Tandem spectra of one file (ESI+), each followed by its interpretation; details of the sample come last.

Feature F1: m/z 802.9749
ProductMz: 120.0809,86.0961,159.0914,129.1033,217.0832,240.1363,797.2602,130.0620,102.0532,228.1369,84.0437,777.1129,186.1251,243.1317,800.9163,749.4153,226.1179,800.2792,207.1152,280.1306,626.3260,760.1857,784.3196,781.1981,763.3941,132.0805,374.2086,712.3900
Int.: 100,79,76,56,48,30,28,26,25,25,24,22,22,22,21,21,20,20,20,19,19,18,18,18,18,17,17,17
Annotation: Fragments with one fitting formula: 102.0532 C4H8NO2+, 86.0961 C5H12N+. Possible markers: 86.0961 (leucine or isoleucine immonium). Eluted at 214 s.

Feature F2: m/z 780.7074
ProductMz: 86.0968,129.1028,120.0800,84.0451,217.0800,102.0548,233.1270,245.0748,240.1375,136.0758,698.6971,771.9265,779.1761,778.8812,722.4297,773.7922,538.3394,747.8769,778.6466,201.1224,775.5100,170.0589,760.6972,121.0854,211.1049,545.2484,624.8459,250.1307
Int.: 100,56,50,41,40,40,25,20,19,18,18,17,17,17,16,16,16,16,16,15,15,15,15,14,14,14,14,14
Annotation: Neutral losses: HF to 760.6972. Fragments with one fitting formula: 102.0548 C4H8NO2+, 86.0968 C5H12N+, 84.0451 C4H6NO+. Possible markers: 86.0968 (leucine or isoleucine immonium), 84.0451 (glutamate or glutamine fragment). Eluted at 215 s.

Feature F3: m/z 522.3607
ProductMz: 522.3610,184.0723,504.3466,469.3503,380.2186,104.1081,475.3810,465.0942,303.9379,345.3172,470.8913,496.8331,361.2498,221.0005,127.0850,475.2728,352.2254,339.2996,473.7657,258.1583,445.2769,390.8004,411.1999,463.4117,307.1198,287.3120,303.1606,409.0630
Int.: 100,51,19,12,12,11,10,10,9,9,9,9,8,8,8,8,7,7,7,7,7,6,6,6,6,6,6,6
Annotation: Tentative composition C26H53NO7P+. Estimated probability 0.75. Eluted at 267 s.
Peaks:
- 522.3610 C26H53NO7P+ (precursor)
- 504.3466 C26H51NO6P+
- 380.2186 C17H35NO6P+
- 361.2498 C19H38O4P+
- 352.2254 C16H35NO5P+
- 345.3172 C24H41O+
- 184.0723 C5H15NO4P+
- 104.1081 C5H14NO+

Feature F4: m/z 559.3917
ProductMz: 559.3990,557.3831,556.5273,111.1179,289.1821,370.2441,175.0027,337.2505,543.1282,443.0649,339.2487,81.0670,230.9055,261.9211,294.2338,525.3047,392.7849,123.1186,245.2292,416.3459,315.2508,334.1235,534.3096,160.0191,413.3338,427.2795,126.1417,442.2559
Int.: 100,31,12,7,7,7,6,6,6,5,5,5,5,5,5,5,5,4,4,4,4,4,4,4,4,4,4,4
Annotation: Neutral losses: C6H10O4 to 413.3338. Fragments with one fitting formula: 123.1186 C9H15+, 111.1179 C8H15+. Eluted at 314 s.

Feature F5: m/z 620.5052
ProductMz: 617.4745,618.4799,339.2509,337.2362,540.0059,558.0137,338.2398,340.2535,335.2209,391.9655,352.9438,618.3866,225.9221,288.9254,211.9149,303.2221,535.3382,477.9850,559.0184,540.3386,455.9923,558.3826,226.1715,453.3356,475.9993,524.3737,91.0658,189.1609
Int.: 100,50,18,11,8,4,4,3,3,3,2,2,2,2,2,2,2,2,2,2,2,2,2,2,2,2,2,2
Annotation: Formula candidates: C34H71NO6P+ (61% of fragment height). Eluted at 352 s.

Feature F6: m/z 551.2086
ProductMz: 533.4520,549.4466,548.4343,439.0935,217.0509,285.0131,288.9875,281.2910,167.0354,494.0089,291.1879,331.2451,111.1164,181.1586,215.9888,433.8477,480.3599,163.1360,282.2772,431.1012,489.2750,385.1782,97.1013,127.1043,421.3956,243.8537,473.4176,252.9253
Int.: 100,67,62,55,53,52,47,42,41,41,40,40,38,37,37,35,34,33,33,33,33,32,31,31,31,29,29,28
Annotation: Fragments with one fitting formula: 111.1164 C8H15+, 97.1013 C7H13+. Eluted at 367 s.

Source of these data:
Source: Homo sapiens
Acquired on: maXis
Preparation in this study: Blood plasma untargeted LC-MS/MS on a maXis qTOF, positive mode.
This injection: clinical group: after antibiotics; time: 240 min after dosing; treatment: probe drugs (omeprazole, dextromethorphan, caffeine, midazolam); method: LC-MS/MS positive mode maXis; material: blood plasma
Study: INN - Drug Metabolism Blood
MassIVE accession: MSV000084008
